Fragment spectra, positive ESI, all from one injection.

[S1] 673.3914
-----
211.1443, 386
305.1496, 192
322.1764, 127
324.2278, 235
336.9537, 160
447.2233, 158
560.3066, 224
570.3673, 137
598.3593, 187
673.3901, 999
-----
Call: Losses from the precursor: C2H5NO2 to 598.3593. No formula scored well. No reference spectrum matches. Retention 5.2 min.

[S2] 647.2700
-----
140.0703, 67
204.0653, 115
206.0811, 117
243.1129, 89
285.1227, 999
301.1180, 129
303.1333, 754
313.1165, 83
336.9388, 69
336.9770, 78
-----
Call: The ion is C33H43O13+. A better scan would help confirm this. Some main peaks are unassigned, so the spectrum may be mixed. Retention 5.3 min.

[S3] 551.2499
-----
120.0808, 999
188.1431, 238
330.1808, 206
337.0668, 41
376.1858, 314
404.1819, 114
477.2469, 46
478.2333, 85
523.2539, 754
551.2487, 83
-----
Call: Losses from the precursor: CO to 523.2539. By mass alone: 120.0808 C8H10N+. Ranked ion formulas (unconfirmed): C29H35N4O7+ (score 0.13, explains 82%). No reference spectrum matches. Retention 5.6 min.

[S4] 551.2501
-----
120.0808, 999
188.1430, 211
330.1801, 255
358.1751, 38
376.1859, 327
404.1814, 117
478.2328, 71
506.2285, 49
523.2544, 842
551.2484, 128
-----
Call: Losses from the precursor: CO to 523.2544. By mass alone: 120.0808 C8H10N+. Ranked ion formulas (unconfirmed): C29H35N4O7+ (score 0.16, explains 98%). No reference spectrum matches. Retention 5.6 min.

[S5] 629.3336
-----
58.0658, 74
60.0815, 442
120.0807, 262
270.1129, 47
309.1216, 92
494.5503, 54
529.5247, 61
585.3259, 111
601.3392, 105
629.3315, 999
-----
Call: Losses from the precursor: CO to 601.3392. By mass alone: 120.0807 C8H10N+, 60.0815 C3H10N+, 58.0658 C3H8N+. No formula scored well. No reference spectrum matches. Retention 5.1 min.

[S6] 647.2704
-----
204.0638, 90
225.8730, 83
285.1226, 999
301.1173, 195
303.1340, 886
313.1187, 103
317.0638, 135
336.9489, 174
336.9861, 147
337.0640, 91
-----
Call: The ion is C33H43O13+. A better scan would help confirm this. Some main peaks are unassigned, so the spectrum may be mixed. Retention 5.4 min.

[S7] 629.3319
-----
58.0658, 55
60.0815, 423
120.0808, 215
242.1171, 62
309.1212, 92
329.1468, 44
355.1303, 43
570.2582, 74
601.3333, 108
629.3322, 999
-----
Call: Losses from the precursor: C3H9N to 570.2582. By mass alone: 120.0808 C8H10N+, 60.0815 C3H10N+, 58.0658 C3H8N+. No formula scored well. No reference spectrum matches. Retention 5.1 min.

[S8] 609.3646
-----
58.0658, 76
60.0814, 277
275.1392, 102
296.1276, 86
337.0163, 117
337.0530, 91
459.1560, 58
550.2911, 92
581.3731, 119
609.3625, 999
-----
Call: The ion is C33H53O10+. A better scan would help confirm this. Retention 5.5 min.

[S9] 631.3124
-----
93.9360, 24
114.1278, 999 = C7H16N+
120.0807, 194 = C8H10N+
158.1172, 437 = C8H16NO2+
265.8395, 24
309.1231, 51 = C18H17N2O3+
329.1494, 48 = C18H21N2O4+
343.0800, 24
429.9289, 27
542.2308, 35
-----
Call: Ion C35H43N4O7+, likely [M+H]+ of C35H42N4O7; structure open. A better scan would help confirm this. Estimated probability 0.71. Retention 5.2 min.

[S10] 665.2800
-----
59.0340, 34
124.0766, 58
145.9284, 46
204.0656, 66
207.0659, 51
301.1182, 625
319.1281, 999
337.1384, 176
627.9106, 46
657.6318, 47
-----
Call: Tentative composition C31H46NaO14+. Another ion of the same compound would help confirm this. Retention 5.1 min.

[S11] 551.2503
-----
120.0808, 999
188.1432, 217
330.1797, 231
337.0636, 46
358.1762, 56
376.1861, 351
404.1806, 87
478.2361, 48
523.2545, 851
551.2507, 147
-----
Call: Losses from the precursor: CO to 523.2545. By mass alone: 120.0808 C8H10N+. No formula scored well. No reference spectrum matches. Retention 5.6 min.

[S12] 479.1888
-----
302.0448, 31
317.0651, 999 = C14H14NaO7+
377.4151, 22
435.1988, 49 = C21H32NaO8+ (loss of CO2)
479.1900, 161 = precursor
-----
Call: Ion C22H32NaO10+, likely [M+Na]+ of C22H32O10; structure open. A better scan would help confirm this. Estimated probability 0.92. Retention 5.2 min.
Chance of each structure for C22H32O10 [M+Na]+: CC1=CC(=O)CC(C)(C)C1C=CC(C)OC1OC(COC(=O)CC(=O)O)C(O)C(O)C1O (in silico), p=0.15; CC(=O)C=CC1C(C)=CC(OC2OC(COC(=O)CC(=O)O)C(O)C(O)C2O)CC1(C)C (in silico), p=0.03; not listed, p=0.82

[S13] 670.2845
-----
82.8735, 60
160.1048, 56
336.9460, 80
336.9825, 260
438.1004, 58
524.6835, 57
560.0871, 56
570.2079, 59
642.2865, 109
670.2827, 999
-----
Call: The ion is C34H41N5NaO8+. Another ion of the same compound would help confirm this. Retention 5.4 min.

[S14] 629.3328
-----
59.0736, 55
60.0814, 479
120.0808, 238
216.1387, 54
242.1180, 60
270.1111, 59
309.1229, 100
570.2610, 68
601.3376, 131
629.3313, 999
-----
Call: Losses from the precursor: CO to 601.3376, C3H9N to 570.2610. By mass alone: 120.0808 C8H10N+, 60.0814 C3H10N+. No formula scored well. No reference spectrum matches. Retention 5.1 min.

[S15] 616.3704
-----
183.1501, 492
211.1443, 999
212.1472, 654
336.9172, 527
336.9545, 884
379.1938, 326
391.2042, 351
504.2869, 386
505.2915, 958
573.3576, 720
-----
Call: The ion is C32H50N5O7+. A better scan would help confirm this. Retention 5.3 min.

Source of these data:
Sample origin: Notocactus
Instrument: Orbitrap Fusion
Study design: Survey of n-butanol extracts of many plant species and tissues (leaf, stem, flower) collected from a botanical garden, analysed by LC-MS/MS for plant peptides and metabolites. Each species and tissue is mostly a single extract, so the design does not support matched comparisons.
Material: stem
Setting: botanical garden, adult live plants
Project: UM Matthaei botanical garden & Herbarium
